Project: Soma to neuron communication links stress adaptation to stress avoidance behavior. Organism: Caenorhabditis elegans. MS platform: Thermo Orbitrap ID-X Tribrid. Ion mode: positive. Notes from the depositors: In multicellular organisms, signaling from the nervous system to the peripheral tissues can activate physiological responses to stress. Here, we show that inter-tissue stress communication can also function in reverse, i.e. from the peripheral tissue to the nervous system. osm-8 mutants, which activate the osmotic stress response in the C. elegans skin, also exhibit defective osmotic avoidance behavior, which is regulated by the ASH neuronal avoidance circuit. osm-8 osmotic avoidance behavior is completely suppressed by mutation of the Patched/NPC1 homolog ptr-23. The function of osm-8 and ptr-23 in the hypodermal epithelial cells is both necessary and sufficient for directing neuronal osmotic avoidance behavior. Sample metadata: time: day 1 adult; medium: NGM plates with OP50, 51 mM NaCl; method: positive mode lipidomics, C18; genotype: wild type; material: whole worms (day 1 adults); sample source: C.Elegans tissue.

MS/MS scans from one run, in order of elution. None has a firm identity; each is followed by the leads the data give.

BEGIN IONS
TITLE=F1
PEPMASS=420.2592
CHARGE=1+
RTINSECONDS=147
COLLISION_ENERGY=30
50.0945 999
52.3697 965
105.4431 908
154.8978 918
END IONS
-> Tentative composition C20H38NO8+. This scan alone may not settle the call. Some main peaks are unassigned, so the spectrum may be mixed.

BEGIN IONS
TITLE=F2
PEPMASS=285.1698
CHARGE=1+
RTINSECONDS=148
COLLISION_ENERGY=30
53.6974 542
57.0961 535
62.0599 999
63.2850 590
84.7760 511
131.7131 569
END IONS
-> Tentative composition C15H25O5+. This scan alone may not settle the call. Some main peaks are unassigned, so the spectrum may be mixed.

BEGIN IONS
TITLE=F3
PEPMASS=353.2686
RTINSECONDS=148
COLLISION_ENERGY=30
109.1000 713
121.1005 695 C9H13+
123.0800 675 C8H11O+
123.1174 999 C9H15+
END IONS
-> Tentative composition C21H37O4+. (p = 0.82) The spectrum may be mixed.

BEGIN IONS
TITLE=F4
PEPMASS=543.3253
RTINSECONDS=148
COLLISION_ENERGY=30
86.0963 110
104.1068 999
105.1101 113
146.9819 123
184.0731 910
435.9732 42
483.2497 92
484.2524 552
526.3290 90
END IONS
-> Composition C26H50NNaO7P+; not identified further. Class: Glycerophospholipids. What was isolated is the M+1 isotope of that ion. (p = 0.97)

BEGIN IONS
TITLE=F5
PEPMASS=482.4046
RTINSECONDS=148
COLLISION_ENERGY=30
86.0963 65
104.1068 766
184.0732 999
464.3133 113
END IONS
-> Fragments with one fitting formula: 104.1068 C5H14NO+, 86.0963 C5H12N+. Commonly read as 104.1068 (choline), though other structures fit. No formula scored well. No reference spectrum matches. The spectrum may be mixed.

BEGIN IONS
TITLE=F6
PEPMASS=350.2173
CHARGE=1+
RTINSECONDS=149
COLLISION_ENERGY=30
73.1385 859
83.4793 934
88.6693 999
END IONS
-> Tentative composition C16H32NO7+. This scan alone may not settle the call. Some main peaks are unassigned, so the spectrum may be mixed.

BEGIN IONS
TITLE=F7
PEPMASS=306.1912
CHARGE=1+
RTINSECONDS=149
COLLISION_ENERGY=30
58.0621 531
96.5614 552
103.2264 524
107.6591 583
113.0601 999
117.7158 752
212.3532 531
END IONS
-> Composition C14H28NO6+; not identified further. This scan alone may not settle the call. Some main peaks are unassigned, so the spectrum may be mixed.

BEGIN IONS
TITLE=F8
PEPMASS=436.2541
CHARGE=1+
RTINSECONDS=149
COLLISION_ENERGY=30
88.1120 999 C5H14N+
99.0445 928 C5H7O2+
113.0592 896 C6H9O2+
157.0309 715
228.7365 598
END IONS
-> Tentative composition C20H38NO9+. Another ion of the same compound would help confirm this. (p = 0.58)

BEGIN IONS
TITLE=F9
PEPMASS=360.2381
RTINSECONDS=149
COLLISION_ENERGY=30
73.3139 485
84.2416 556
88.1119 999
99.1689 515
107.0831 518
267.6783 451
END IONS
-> Tentative composition C18H34NO6+. This scan alone may not settle the call. Some main peaks are unassigned, so the spectrum may be mixed. The spectrum may be mixed.

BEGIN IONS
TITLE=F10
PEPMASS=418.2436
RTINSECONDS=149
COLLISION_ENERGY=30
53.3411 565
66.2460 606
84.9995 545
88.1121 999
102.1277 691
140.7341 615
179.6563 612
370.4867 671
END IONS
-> Tentative composition C20H36NO8+. This scan alone may not settle the call. Some main peaks are unassigned, so the spectrum may be mixed. The spectrum may be mixed.

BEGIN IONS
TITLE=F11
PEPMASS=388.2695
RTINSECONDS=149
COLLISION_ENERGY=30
60.8450 168
74.0968 217 C4H12N+
79.2139 190
81.7057 203
87.5858 164
88.1119 999 C5H14N+
92.3375 173
191.4788 216
END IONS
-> Tentative composition C20H38NO6+. This scan alone may not settle the call. (p = 0.88) The spectrum may be mixed.

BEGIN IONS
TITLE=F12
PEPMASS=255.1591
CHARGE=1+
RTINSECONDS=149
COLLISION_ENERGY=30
85.1003 674 C6H13+ (loss of C8H10O4)
97.0653 711 C6H9O+ (loss of C8H14O3)
109.0645 999 C7H9O+ (loss of C7H14O3)
111.0440 982 C6H7O2+ (loss of C8H16O2)
120.0271 582
121.1016 931 C9H13+ (loss of C5H10O4)
123.0804 700 C8H11O+ (loss of C6H12O3)
167.1077 898
177.0910 679 C11H13O2+ (loss of C3H10O2)
191.1077 869
200.8372 642
END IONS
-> Tentative composition C14H23O4+. (p = 0.59) The spectrum may be mixed.
Ranked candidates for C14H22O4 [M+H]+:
- CC1CC2(C)COCC(C)(CC(C)C(=O)O1)C2=O 0.12
- 2,3,4,5-tetrakis(ethenoxy)hexane, C=COC(C)C(OC=C)C(OC=C)C(C)OC=C 0.03
- something else 0.85

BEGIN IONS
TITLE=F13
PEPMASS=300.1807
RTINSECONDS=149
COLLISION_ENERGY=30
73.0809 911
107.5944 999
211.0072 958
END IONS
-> Tentative composition C15H26NO5+. This scan alone may not settle the call. Some main peaks are unassigned, so the spectrum may be mixed.

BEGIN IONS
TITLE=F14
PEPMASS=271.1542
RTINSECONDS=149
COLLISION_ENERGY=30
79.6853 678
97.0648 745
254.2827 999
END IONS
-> Tentative composition C14H23O5+. Another ion of the same compound would help confirm this. Some main peaks are unassigned, so the spectrum may be mixed. The spectrum may be mixed.

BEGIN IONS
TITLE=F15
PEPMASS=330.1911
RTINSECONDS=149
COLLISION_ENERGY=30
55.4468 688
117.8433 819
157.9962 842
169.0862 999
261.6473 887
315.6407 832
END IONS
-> Tentative composition C16H28NO6+. Some main peaks are unassigned, so the spectrum may be mixed. The spectrum may be mixed.

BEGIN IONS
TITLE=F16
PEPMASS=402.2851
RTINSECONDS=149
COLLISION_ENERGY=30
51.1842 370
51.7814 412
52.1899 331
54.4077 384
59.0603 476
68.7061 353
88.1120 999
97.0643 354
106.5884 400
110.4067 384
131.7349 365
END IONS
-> Tentative composition C21H40NO6+. This scan alone may not settle the call. Some main peaks are unassigned, so the spectrum may be mixed. The spectrum may be mixed.

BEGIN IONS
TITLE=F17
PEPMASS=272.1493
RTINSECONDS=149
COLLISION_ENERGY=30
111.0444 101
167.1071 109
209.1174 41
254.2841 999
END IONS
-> Tentative composition C13H22NO5+. This scan alone may not settle the call. Some main peaks are unassigned, so the spectrum may be mixed. The spectrum may be mixed.

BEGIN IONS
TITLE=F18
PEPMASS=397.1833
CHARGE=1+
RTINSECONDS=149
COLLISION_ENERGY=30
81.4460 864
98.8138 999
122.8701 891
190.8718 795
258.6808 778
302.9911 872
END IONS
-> Tentative composition C18H30NaO8+. Another ion of the same compound would help confirm this. Some main peaks are unassigned, so the spectrum may be mixed. The spectrum may be mixed.

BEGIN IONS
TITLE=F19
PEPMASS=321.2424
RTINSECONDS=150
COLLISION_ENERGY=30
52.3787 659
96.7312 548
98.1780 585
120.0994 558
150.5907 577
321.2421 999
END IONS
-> Tentative composition C20H33O3+. This scan alone may not settle the call. Some main peaks are unassigned, so the spectrum may be mixed. The spectrum may be mixed.

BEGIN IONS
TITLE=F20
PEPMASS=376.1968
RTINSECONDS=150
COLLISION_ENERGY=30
88.1121 999 C5H14N+
97.0645 745 C6H9O+
99.0442 810 C5H7O2+
113.0597 572 C6H9O2+
122.8492 381
154.0492 359 C7H8NO3+
202.8395 313
251.8235 344
END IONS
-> Tentative composition C17H30NO8+. (p = 0.57) The spectrum may be mixed.

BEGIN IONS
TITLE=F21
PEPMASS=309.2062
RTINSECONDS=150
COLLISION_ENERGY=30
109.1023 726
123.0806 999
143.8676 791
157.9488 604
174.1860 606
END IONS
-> Composition C18H29O4+; not identified further. This scan alone may not settle the call. The spectrum may be mixed.

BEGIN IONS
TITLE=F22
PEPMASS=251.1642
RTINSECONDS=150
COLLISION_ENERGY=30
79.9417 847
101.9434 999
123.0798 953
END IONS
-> Tentative composition C15H23O3+. This scan alone may not settle the call. The spectrum may be mixed.

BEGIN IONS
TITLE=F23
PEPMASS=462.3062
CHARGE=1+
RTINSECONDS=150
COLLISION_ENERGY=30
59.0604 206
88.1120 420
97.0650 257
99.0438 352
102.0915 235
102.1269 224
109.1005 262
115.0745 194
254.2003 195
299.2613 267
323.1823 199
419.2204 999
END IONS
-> Fragments with one fitting formula: 109.1005 C8H13+, 102.0915 C5H12NO+, 99.0438 C5H7O2+, 97.0650 C6H9O+, 88.1120 C5H14N+, 59.0604 C2H7N2+. No formula scored well. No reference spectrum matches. The spectrum may be mixed.

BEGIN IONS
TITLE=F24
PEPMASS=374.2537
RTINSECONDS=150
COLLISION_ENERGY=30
88.1121 999 C5H14N+
97.0649 430 C6H9O+
99.0439 480 C5H7O2+
99.0802 400 C6H11O+
109.8842 465
169.0859 478 C9H13O3+
321.2311 403
334.2758 400
END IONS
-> Tentative composition C19H36NO6+. (p = 0.62) The spectrum may be mixed.

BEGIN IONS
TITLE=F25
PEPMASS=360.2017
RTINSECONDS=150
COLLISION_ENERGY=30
88.1118 999 C5H14N+
88.1898 398
113.0594 428 C6H9O2+
124.4754 398
137.0966 443 C9H13O+
END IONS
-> Tentative composition C17H30NO7+. This scan alone may not settle the call. (p = 0.81) The spectrum may be mixed.

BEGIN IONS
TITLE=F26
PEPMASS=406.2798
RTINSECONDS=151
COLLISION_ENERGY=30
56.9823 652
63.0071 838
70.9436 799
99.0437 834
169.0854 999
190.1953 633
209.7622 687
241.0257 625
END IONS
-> Tentative composition C20H40NO7+. This scan alone may not settle the call. Some main peaks are unassigned, so the spectrum may be mixed. The spectrum may be mixed.

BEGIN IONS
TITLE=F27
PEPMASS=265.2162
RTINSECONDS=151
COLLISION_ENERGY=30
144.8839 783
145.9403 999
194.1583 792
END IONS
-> Composition C17H29O2+; not identified further. May be an in-source fragment. Some main peaks are unassigned, so the spectrum may be mixed. The spectrum may be mixed.

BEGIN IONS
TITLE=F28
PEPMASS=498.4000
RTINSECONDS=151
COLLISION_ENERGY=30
88.1121 621
89.0596 999 C4H9O2+
106.5746 329
112.0371 323
158.3968 349
END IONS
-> Tentative composition C25H56NO8+. This scan alone may not settle the call. (p = 0.74) The spectrum may be mixed.

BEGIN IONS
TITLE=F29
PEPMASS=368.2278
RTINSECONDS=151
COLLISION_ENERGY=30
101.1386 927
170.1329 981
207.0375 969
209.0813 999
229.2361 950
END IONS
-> Tentative composition C16H34NO8+. Another ion of the same compound would help confirm this. Some main peaks are unassigned, so the spectrum may be mixed. The spectrum may be mixed.
